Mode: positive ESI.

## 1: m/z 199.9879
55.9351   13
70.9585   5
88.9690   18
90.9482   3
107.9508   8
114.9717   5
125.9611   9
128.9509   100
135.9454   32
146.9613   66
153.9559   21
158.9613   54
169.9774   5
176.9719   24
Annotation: Likely inorganic or metal-containing ion. Confidence 0.80. Retention 134 s.

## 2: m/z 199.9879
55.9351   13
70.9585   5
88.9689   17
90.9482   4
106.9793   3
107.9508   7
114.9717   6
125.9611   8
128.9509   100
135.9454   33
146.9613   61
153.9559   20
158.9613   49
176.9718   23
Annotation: Likely inorganic or metal-containing ion. Confidence 0.80. Retention 105 s.

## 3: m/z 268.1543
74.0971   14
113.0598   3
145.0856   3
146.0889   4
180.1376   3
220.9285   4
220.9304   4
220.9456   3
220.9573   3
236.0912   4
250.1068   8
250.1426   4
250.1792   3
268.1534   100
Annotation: Ion formula probably C14H22NO4+. Retention 118 s.

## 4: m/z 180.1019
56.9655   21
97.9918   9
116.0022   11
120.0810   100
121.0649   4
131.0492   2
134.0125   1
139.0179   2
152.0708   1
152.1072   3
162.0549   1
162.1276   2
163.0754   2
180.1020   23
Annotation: [M+H]+ of C10H13NO2; best candidate, uncertain: Methyl l-phenylalaninate, COC(=O)C(N)Cc1ccccc1. Confidence 0.59. Retention 137 s.
Annotated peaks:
- 120.0810 C8H10N+ (loss of C2H4O2)
- 121.0649 C8H9O+ (loss of C2H5NO)
- 180.1020 C10H14NO2+ (precursor)
Ranked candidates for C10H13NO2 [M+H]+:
- Methyl l-phenylalaninate, COC(=O)C(N)Cc1ccccc1: 0.59
- none of these: 0.41

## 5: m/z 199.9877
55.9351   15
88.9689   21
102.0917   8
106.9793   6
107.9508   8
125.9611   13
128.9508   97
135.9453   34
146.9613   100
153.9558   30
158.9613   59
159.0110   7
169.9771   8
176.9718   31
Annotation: Likely inorganic or metal-containing ion. Confidence 0.80. Retention 111 s.

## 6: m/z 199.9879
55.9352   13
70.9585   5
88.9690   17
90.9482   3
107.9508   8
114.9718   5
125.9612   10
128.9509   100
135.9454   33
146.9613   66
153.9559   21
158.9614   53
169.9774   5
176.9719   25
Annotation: Likely inorganic or metal-containing ion. Confidence 0.80. Retention 129 s.

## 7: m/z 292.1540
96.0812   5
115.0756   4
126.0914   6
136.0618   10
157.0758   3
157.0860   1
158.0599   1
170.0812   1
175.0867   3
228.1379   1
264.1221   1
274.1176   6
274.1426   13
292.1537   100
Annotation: Ion formula probably C16H22NO4+. Retention 123 s.

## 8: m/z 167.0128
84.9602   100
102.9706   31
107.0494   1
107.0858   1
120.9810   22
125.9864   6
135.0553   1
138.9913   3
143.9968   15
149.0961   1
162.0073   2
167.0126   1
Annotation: Likely inorganic or metal-containing ion. Confidence 0.80. Retention 132 s.

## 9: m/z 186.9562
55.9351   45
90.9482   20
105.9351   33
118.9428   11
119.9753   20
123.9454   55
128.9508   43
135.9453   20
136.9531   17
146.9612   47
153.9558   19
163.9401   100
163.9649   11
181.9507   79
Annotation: Likely inorganic or metal-containing ion. Confidence 0.80. Retention 102 s.

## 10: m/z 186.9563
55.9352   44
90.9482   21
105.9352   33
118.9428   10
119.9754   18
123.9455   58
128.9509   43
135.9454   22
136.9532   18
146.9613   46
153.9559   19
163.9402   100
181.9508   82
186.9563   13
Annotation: Likely inorganic or metal-containing ion. Confidence 0.80. Retention 128 s.

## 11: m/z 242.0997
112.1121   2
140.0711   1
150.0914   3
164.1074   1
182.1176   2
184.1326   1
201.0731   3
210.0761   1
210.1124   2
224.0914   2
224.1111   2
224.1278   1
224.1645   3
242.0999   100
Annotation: Composition C9H17NNaO5+; not identified further. Another ion of the same compound would help confirm this. Retention 116 s.

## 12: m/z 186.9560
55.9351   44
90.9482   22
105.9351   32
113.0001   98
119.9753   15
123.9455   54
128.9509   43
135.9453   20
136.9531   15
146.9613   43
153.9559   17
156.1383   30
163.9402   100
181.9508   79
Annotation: Likely inorganic or metal-containing ion. Confidence 0.80. Retention 122 s.

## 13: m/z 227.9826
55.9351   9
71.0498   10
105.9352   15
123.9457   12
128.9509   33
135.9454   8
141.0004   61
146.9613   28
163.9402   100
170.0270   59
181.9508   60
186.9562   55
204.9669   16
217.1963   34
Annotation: Likely inorganic or metal-containing ion. Confidence 0.80. Retention 120 s.

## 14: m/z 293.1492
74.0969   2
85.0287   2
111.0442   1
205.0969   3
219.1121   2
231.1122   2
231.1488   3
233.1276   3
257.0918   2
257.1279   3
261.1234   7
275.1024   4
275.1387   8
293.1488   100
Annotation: Ion formula probably C15H21N2O4+. Confidence 0.67. Retention 118 s.
Annotated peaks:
- 74.0969 C4H12N+
- 85.0287 C4H5O2+
- 111.0442 C6H7O2+
- 205.0969 C11H13N2O2+ (loss of C4H8O2)
- 231.1488 C14H19N2O+ (loss of CH2O3)
- 261.1234 C14H17N2O3+ (loss of CH4O)
- 275.1387 C15H19N2O3+ (loss of H2O)
- 293.1488 C15H21N2O4+ (precursor)

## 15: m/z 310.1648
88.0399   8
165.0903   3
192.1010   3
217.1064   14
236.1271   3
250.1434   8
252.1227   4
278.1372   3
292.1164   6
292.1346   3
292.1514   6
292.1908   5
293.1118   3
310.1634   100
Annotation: Neutral losses: C2H4O2 to 250.1434. Low-mass fragments fit 88.0399 C3H6NO2+. Retention 129 s.

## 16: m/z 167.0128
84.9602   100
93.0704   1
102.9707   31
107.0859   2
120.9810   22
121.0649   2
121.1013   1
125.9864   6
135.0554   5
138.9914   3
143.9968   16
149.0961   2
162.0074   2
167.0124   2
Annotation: Likely inorganic or metal-containing ion. Confidence 0.80. Retention 127 s.

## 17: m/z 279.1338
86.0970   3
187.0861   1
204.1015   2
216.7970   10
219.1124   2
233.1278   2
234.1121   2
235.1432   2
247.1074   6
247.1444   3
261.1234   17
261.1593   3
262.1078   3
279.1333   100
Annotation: C14H19N2O4+; most likely C14H18N2O4 as [M+H]+. No structure assigned. Confidence 0.78. Retention 137 s.
Annotated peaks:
- 86.0970 C5H12N+
- 187.0861 C11H11N2O+ (loss of C3H8O3)
- 204.1015 C12H14NO2+ (loss of C2H5NO2)
- 219.1124 C12H15N2O2+ (loss of C2H4O2)
- 234.1121 C13H16NO3+ (loss of CH3NO)
- 247.1074 C13H15N2O3+ (loss of CH4O)
- 261.1234 C14H17N2O3+ (loss of H2O)
- 262.1078 C14H16NO4+ (loss of NH3)
- 279.1333 C14H19N2O4+ (precursor)

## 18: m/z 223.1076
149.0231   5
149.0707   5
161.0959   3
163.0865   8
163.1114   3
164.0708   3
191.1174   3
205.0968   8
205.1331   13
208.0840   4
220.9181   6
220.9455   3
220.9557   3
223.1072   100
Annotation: C11H15N2O3+; most likely C11H14N2O3 as [M+H]+. No structure assigned. Confidence 0.76. Retention 121 s.
Annotated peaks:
- 149.0231 C8H5O3+ (loss of C3H10N2)
- 149.0707 C8H9N2O+ (loss of C3H6O2)
- 163.0865 C9H11N2O+ (loss of C2H4O2)
- 164.0708 C9H10NO2+ (loss of C2H5NO)
- 205.0968 C11H13N2O2+ (loss of H2O)
- 208.0840 C10H12N2O3+•
- 223.1072 C11H15N2O3+ (precursor)

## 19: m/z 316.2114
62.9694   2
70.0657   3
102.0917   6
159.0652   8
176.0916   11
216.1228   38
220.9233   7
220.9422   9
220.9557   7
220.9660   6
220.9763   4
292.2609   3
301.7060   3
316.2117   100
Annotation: Ion formula probably C16H30NO5+. Confidence 0.69. Retention 112 s.
Annotated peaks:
- 70.0657 C4H8N+
- 102.0917 C5H12NO+
- 159.0652 C7H11O4+
- 176.0916 C7H14NO4+
- 216.1228 C10H18NO4+
- 316.2117 C16H30NO5+ (precursor)
Ranked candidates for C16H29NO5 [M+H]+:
- C=C(CC(=O)OC)OOCCN1C(C)(C)CC(O)CC1(C)C: 0.17
- COC(=O)CCC(=O)OCCN1C(C)(C)CC(O)CC1(C)C: 0.08
- none of these: 0.75

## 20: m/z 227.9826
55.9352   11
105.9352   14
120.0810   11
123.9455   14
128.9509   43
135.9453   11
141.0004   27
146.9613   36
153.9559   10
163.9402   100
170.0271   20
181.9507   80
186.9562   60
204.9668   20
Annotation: Likely inorganic or metal-containing ion. Confidence 0.80. Retention 126 s.

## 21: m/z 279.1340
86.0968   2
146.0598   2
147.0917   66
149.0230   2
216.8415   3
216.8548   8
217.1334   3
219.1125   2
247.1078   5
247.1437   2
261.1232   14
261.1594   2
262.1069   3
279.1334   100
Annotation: [M+H]+ of C14H18N2O4; best candidate, uncertain: alpha-ribazole, Cc1cc2ncn(C3OC(CO)C(O)C3O)c2cc1C. Likely class: Nucleoside and nucleotide analogues. Confidence 0.60. Retention 129 s.
Annotated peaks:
- 147.0917 C9H11N2+
- 217.1334 C13H17N2O+ (loss of CH2O3)
- 247.1078 C13H15N2O3+ (loss of CH4O)
- 261.1232 C14H17N2O3+ (loss of H2O)
- 279.1334 C14H19N2O4+ (precursor)
Ranked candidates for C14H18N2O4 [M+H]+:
- alpha-ribazole, Cc1cc2ncn(C3OC(CO)C(O)C3O)c2cc1C: 0.60
- none of these: 0.40

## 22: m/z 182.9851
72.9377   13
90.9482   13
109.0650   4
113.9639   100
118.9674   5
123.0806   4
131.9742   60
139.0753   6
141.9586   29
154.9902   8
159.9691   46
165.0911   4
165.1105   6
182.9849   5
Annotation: Likely inorganic or metal-containing ion. Confidence 0.80. Retention 122 s.

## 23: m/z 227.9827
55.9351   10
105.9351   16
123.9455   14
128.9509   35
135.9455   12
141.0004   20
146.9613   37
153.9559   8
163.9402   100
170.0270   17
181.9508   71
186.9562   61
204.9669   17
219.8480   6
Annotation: Likely inorganic or metal-containing ion. Confidence 0.80. Retention 132 s.

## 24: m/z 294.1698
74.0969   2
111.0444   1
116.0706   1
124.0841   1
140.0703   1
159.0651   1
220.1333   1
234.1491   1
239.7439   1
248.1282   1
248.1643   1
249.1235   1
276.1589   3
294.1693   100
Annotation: Composition C16H24NO4+; not identified further. Confidence 0.98. Retention 115 s.
Annotated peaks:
- 74.0969 C4H12N+
- 111.0444 C6H7O2+
- 116.0706 C5H10NO2+
- 140.0703 C7H10NO2+
- 159.0651 C7H11O4+
- 220.1333 C13H18NO2+ (loss of C3H6O2)
- 234.1491 C14H20NO2+ (loss of C2H4O2)
- 248.1282 C14H18NO3+ (loss of C2H6O)
- 248.1643 C15H22NO2+ (loss of CH2O2)
- 294.1693 C16H24NO4+ (precursor)

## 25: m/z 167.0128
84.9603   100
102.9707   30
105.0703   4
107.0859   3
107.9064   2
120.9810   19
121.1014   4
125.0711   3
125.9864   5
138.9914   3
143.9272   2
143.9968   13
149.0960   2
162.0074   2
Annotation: Likely inorganic or metal-containing ion. Confidence 0.80. Retention 114 s.

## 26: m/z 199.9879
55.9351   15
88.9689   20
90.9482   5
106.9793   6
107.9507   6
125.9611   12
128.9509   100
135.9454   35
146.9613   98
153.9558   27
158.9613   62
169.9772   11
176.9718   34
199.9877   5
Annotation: Likely inorganic or metal-containing ion. Confidence 0.80. Retention 117 s.

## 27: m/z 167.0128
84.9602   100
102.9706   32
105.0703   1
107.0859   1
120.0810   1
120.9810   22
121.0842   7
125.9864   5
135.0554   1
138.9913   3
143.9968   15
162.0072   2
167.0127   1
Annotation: Likely inorganic or metal-containing ion. Confidence 0.80. Retention 107 s.

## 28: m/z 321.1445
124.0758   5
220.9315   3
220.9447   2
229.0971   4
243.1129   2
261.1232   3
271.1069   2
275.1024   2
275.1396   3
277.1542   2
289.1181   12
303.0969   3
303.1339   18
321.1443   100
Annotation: Ion formula probably C16H21N2O5+. Confidence 0.84. Retention 136 s.
Annotated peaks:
- 124.0758 C7H10NO+
- 229.0971 C13H13N2O2+ (loss of C3H8O3)
- 243.1129 C14H15N2O2+ (loss of C2H6O3)
- 261.1232 C14H17N2O3+ (loss of C2H4O2)
- 275.1024 C14H15N2O4+ (loss of C2H6O)
- 275.1396 C15H19N2O3+ (loss of CH2O2)
- 289.1181 C15H17N2O4+ (loss of CH4O)
- 303.1339 C16H19N2O4+ (loss of H2O)
- 321.1443 C16H21N2O5+ (precursor)

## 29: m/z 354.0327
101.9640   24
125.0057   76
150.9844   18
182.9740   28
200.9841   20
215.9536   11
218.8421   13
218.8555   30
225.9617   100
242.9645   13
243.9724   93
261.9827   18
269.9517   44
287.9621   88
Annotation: Likely inorganic or metal-containing ion. Confidence 0.80. Retention 108 s.

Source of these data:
Source given for the study: environmental samples
Study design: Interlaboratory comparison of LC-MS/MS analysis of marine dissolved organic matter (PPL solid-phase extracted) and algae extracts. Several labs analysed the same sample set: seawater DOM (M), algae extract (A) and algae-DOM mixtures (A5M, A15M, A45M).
Extract: PPL solid-phase extraction
Method: laboratory 8
Material: algae extract 15% in marine DOM
Dataset: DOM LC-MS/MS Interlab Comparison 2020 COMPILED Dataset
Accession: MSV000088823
